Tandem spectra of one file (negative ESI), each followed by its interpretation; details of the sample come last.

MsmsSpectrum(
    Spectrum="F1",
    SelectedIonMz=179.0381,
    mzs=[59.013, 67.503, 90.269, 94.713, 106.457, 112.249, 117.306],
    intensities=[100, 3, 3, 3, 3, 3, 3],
    assignment=["C2H3O2- loss of C4H8O2S", "", "", "", "", "", ""]
)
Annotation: Ion C6H11O4S-, likely [M-H]- of C6H12O4S; structure open. A better scan would help confirm this. (p = 0.81). It comes off at 1204 s. Energy setting: 35.

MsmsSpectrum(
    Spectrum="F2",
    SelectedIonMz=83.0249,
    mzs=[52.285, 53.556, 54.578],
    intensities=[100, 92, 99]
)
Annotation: Ion formula probably C3H3N2O-. A better scan would help confirm this. Some main peaks are unassigned, so the spectrum may be mixed. It comes off at 1204 s. Energy setting: 35.

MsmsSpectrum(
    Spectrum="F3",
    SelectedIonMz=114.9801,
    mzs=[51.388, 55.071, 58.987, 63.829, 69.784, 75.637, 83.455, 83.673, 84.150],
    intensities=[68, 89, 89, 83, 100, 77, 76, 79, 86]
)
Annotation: Ion formula probably CH4ClO4-. This ion alone may not settle the call. Some main peaks are unassigned, so the spectrum may be mixed. The spectrum may be mixed. It comes off at 1204 s. Energy setting: 35.

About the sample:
Organism: Vibrio cholerae
Acquired on: Thermo Fusion Orbitrap
Material: bacterial cells
Method: hilic neg
Strain: N16961 background
Sample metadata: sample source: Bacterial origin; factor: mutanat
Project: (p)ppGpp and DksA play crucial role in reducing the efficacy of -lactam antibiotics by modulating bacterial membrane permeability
